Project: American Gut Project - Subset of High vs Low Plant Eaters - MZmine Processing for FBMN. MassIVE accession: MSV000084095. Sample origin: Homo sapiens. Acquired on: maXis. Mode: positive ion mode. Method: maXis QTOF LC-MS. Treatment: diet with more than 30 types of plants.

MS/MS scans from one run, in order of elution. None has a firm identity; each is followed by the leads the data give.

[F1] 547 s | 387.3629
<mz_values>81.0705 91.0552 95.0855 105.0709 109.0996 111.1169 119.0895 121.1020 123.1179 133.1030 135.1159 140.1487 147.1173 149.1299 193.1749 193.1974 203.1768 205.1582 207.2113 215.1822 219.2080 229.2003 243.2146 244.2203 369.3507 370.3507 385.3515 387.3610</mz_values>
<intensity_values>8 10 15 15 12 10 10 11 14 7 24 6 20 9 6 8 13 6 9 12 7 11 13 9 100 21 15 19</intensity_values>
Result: Composition C27H47O+; not identified further.

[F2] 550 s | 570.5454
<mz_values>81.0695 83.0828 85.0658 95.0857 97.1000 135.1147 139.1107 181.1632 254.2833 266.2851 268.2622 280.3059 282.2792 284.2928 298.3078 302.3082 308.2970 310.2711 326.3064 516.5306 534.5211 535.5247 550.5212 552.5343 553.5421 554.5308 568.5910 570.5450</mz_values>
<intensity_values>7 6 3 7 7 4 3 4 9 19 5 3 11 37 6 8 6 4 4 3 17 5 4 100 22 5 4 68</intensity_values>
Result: Tentatively the lipid Cer 35:0;O3 (C35H71NO4, [M+H]+). (p = 0.51).
Annotated peaks: 570.5450 = C35H72NO4+ precursor; 552.5343 = C35H70NO3+ (loss of H2O); 534.5211 = C35H68NO2+ (loss of 2 H2O); 310.2711 = C19H36NO2+; 298.3078 = C19H40NO+; 284.2928 = C18H38NO+; 282.2792 = C18H36NO+; 268.2622 = C17H34NO+; 254.2833 = C17H36N+; 97.1000 = C7H13+; 95.0857 = C7H11+; 81.0695 = C6H9+

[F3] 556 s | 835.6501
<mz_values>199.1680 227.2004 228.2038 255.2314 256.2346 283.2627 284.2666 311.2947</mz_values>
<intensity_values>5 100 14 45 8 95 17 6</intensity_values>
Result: [M+H]+ of C46H90O12; a weak lead is CCCCCCCCCCCCCCCC(=O)OCCOCCOCCOCCOCCOCCOCCOCCOCCOC(=O)CCCCCCCCCCC or something close to it. (p = 0.67).
Annotated peaks: 283.2627 = C18H35O2+; 255.2314 = C16H31O2+; 227.2004 = C14H27O2+; 199.1680 = C12H23O2+

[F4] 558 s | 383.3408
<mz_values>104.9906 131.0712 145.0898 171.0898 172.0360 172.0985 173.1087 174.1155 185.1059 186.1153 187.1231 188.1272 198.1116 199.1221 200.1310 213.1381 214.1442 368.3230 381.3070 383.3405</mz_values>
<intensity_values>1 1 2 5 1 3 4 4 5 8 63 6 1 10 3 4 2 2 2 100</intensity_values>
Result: Ion formula probably C26H43N2+. A better scan would help confirm this.

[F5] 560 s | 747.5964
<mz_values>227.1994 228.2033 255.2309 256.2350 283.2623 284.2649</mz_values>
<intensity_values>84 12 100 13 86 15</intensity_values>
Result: Likely CCCCCCCCCCCCCCCC(=O)OCCOCCOCCOCCOCCOCCOCCOC(=O)CCCCCCCCCCC or a close isomer (C42H82O10, [M+H]+). (p = 0.72).
Annotated peaks: 283.2623 = C18H35O2+; 255.2309 = C16H31O2+; 227.1994 = C14H27O2+

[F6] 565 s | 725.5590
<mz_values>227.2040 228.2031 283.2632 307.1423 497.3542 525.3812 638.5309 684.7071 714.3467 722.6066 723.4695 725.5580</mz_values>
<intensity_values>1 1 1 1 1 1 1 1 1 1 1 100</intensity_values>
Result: Ion formula probably C41H78N2O6P+.

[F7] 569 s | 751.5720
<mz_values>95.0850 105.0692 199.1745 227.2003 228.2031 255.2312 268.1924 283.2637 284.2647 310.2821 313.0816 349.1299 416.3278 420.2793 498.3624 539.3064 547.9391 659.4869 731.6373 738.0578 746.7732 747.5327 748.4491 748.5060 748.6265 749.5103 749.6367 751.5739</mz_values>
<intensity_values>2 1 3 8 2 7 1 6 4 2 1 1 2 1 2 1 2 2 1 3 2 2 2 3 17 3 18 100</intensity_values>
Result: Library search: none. No confident formula. Small ions: 105.0692 C8H9+, 95.0850 C7H11+.

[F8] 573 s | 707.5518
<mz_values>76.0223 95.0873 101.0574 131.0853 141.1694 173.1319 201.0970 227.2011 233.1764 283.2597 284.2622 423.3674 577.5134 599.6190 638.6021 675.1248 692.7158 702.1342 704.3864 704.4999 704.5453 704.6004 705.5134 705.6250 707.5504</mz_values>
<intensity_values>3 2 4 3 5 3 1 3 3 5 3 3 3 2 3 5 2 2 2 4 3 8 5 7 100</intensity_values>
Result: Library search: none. No confident formula. Small ions: 173.1319 C13H17+, 131.0853 C10H11+.
